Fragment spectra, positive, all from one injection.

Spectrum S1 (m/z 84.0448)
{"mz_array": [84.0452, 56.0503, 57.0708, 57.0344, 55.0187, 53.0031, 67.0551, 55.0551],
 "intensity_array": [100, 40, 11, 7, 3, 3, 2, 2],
 "ion": ["C4H6NO+ precursor", "C3H6N+ (CO lost)", "", "C3H5O+ (HCN lost)", "C3H3O+ (CH3N lost)", "C3HO+ (CH5N lost)", "", ""]}
Interpretation: Likely formula C4H5NO ([M+H]+, ion C4H6NO+). Estimated probability 0.84. Elutes at 21 s.

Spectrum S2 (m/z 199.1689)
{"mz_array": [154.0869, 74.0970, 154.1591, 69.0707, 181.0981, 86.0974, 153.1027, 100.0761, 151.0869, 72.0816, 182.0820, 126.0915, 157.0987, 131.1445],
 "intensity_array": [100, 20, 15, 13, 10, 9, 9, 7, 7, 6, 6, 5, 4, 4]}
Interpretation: Tentative composition C12H23O2+. This spectrum alone may not be enough to confirm it. Some main peaks are unassigned, so the spectrum may be mixed. Elutes at 26 s.

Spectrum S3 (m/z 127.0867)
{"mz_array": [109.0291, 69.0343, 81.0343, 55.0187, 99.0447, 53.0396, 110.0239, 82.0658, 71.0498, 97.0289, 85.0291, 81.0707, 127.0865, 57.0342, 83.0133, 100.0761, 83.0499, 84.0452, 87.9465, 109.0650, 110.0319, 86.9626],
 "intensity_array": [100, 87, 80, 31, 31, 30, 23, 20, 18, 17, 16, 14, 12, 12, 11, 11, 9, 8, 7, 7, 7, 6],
 "ion": ["", "C4H5O+ (C2H6N2 lost)", "C5H5O+ (CH6N2 lost)", "C3H3O+ (C3H8N2 lost)", "", "C4H5+ (C2H6N2O lost)", "", "C5H8N+ (CH3NO lost)", "C4H7O+ (C2H4N2 lost)", "", "", "", "C6H11N2O+ precursor", "C3H5O+ (C3H6N2 lost)", "", "C5H10NO+ (HCN lost)", "C5H7O+ (CH4N2 lost)", "C4H6NO+ (C2H5N lost)", "", "", "", ""]}
Interpretation: Likely formula C6H10N2O ([M+H]+, ion C6H11N2O+). Estimated probability 0.84. Elutes at 26 s.

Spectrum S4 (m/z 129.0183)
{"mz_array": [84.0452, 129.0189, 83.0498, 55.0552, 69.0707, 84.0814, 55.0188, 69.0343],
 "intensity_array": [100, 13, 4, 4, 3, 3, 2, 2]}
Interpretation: Tentative composition C5H5O4+. This spectrum alone may not be enough to confirm it. Some main peaks are unassigned, so the spectrum may be mixed. Elutes at 28 s.

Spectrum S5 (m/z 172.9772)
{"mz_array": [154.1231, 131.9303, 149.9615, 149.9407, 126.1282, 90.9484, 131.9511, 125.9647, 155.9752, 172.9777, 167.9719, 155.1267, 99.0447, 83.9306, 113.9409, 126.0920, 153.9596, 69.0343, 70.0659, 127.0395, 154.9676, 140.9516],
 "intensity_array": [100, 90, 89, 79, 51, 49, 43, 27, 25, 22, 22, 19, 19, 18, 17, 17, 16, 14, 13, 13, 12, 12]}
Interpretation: Precursor loses H2O to 154.9676, CH4O to 140.9516. Formula: undetermined. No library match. Elutes at 34 s.

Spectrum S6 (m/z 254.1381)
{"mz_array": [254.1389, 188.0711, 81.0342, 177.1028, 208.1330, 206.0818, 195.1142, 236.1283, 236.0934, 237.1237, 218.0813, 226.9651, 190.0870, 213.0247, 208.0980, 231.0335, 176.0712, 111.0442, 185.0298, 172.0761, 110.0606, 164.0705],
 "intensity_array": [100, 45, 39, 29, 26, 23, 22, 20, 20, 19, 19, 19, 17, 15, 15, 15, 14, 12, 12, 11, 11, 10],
 "ion": ["C13H20NO4+ precursor", "C11H10NO2+ (C2H10O2 lost)", "C5H5O+", "", "", "C11H12NO3+ (C2H8O lost)", "", "C13H18NO3+ (H2O lost)", "", "", "", "", "C11H12NO2+ (C2H8O2 lost)", "", "C11H14NO3+ (C2H6O lost)", "", "C10H10NO2+ (C3H10O2 lost)", "C6H7O2+", "", "C11H10NO+ (C2H10O3 lost)", "C6H8NO+", "C9H10NO2+ (C4H10O2 lost)"]}
Interpretation: Tentative composition C13H20NO4+. Estimated probability 0.59. Elutes at 34 s.

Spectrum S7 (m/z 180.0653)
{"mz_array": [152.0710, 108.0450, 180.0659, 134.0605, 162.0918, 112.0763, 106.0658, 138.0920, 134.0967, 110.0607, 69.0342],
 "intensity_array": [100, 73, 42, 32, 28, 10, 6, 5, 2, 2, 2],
 "ion": ["C8H10NO2+ (CO lost)", "C6H6NO+ (C3H4O2 lost)", "C9H10NO3+ precursor", "C8H8NO+ (CH2O2 lost)", "", "", "C7H8N+ (C2H2O3 lost)", "", "", "", ""]}
Interpretation: The ion is C9H10NO3+. This scan alone may not settle the call. Estimated probability 0.97. Elutes at 35 s.
Structure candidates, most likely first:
  0.04 alapyridaine, CC(C(=O)[O-])[n+]1cc(O)ccc1CO as [M+H-H2O]+
  0.04 2-[2-formyl-5-(hydroxymethyl)pyrrol-1-yl]propanoic acid, CC(C(=O)O)n1c(C=O)ccc1CO as [M+H-H2O]+ (in silico)
  0.03 CC1C(=O)OCc2ccc(C=O)n21 as [M+H]+
  0.89 none of these

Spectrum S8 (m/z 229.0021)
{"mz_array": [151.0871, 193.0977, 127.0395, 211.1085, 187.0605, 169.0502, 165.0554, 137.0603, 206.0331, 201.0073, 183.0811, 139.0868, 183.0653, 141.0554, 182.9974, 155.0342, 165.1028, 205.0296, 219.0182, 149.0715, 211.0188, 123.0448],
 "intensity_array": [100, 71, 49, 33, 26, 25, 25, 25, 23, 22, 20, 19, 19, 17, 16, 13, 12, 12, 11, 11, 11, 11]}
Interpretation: Precursor loses CO to 201.0073, CH2O2 to 182.9974. Formula: undetermined. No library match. Elutes at 40 s.

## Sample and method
Source given for the study: cereal vinegar sediment (food)
Instrument: Q Exactive HF-X
Extract: 80% methanol
Method: positive mode, HSS T3, Q Exactive HF-X
Material: cereal vinegar sediment
Dataset: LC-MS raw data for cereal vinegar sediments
Keywords: cereal vinegar sediment, LC-MS
MassIVE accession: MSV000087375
